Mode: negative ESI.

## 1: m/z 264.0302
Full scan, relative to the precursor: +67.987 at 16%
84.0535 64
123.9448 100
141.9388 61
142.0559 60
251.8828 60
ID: Reads as inorganic or metal-containing ion. (p = 0.65). Retention 16.9 min. Energy setting: 25.

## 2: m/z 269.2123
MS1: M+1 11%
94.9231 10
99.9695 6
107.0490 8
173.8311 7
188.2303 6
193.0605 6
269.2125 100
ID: Best ion formula, uncertain: C16H29O3-. A better scan would help confirm this. Retention 16.7 min. Energy setting: 25.

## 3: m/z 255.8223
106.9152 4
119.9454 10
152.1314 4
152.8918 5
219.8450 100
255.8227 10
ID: Reads as inorganic or metal-containing ion. (p = 0.65). Retention 16.5 min. Energy setting: 25.

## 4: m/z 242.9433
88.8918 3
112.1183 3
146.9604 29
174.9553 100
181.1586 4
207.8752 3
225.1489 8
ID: Reads as inorganic or metal-containing ion. A better scan would help confirm this. (p = 0.78) The spectrum may be mixed. Retention 16.8 min. Energy setting: 25.

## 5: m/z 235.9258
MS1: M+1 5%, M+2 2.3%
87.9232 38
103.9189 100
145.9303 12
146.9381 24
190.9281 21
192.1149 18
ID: Reads as inorganic or metal-containing ion. (p = 0.80). Retention 16.8 min. Energy setting: 25.

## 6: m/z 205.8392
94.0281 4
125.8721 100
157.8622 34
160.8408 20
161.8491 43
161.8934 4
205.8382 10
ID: Reads as inorganic or metal-containing ion. (p = 0.80). Retention 16.8 min. Energy setting: 25.

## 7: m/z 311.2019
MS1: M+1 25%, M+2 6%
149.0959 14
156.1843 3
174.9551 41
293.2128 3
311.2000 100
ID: Best ion formula, uncertain: C21H27O2-. Retention 16.8 min. Energy setting: 25.

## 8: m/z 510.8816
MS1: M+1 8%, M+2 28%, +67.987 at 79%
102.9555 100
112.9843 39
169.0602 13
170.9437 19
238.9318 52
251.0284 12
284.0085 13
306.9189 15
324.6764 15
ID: Reads as inorganic or metal-containing ion. (p = 0.80). Retention 16.7 min. Energy setting: 25.

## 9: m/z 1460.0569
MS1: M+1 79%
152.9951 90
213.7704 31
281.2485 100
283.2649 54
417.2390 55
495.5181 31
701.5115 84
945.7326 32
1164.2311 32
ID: A weak lead: CL 72:2, C81H154O17P2, [M-H]-. A better scan would help confirm this. (p = 0.62). Retention 16.6 min. Energy setting: 25.

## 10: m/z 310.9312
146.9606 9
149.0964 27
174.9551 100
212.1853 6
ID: Reads as inorganic or metal-containing ion. (p = 0.65) The spectrum may be mixed. Retention 16.8 min. Energy setting: 25.

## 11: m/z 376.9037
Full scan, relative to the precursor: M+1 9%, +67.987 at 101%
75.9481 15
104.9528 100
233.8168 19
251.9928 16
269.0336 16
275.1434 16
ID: Reads as inorganic or metal-containing ion. (p = 0.65). Retention 16.7 min. Energy setting: 25.

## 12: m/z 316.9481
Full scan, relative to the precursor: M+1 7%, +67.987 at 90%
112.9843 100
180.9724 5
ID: Reads as salt cluster ion (C5HO6F6Na2-). (p = 0.95). Retention 16.8 min. Energy setting: 25.

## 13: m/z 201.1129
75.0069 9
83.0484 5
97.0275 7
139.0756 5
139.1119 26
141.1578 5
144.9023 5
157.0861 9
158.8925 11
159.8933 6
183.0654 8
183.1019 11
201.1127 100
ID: Mass differences fit H2O to 183.1019. Best ion formula, uncertain: C10H17O4-. A better scan would help confirm this. The spectrum may be mixed. Retention 16.7 min. Energy setting: 25.

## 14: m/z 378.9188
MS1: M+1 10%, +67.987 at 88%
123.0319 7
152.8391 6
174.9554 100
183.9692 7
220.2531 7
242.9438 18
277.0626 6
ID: Reads as inorganic or metal-containing ion. (p = 0.65). Retention 16.7 min. Energy setting: 25.

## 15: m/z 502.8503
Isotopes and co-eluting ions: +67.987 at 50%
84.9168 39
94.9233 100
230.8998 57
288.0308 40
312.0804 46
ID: Reads as inorganic or metal-containing ion. (p = 0.65). Retention 16.5 min. Energy setting: 25.

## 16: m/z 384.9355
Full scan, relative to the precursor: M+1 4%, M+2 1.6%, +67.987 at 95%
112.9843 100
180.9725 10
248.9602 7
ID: Reads as salt cluster ion (C6O6F9Na2-). (p = 0.96). Retention 16.8 min. Energy setting: 25.

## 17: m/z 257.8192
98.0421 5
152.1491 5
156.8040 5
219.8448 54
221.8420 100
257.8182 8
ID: Reads as inorganic or metal-containing ion. (p = 0.65). Retention 16.8 min. Energy setting: 25.

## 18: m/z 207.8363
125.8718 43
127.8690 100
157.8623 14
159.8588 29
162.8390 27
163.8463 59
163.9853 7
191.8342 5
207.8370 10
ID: Reads as inorganic or metal-containing ion. (p = 0.80). Retention 16.8 min. Energy setting: 25.

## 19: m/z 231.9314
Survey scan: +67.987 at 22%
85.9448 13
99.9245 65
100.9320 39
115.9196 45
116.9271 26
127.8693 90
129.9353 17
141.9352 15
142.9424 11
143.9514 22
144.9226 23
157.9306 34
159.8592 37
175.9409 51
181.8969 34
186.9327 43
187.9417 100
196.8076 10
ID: Reads as inorganic or metal-containing ion. (p = 0.80). Retention 16.9 min. Energy setting: 25.

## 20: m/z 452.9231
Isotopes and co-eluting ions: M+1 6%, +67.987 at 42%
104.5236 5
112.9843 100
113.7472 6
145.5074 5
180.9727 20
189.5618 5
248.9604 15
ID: Reads as inorganic or metal-containing ion. (p = 0.80). Retention 16.6 min. Energy setting: 25.

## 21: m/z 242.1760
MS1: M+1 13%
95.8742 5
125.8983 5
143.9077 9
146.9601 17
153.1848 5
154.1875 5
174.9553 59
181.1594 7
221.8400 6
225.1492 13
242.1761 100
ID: Mass differences fit NH3 to 225.1492. Best ion formula, uncertain: C13H24NO3-. This spectrum alone may not be enough to confirm it. Retention 16.8 min. Energy setting: 25.

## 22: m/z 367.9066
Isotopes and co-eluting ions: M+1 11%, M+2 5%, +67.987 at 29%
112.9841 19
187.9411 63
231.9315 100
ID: Reads as inorganic or metal-containing ion. (p = 0.80). Retention 16.8 min. Energy setting: 25.

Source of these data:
Acquired on: Thermo Q Exactive Orbitrap
Sample: method: negative ion mode; run type: pooled QC; material: Renal cancer cells (RCC4); sample source: Renal cancer cells (RCC4) Factor Value[Ion; chromatography: Reversed phase; ACQUITY UPLC CSH C18 (150 x 2.1mm,1.7um)
Project: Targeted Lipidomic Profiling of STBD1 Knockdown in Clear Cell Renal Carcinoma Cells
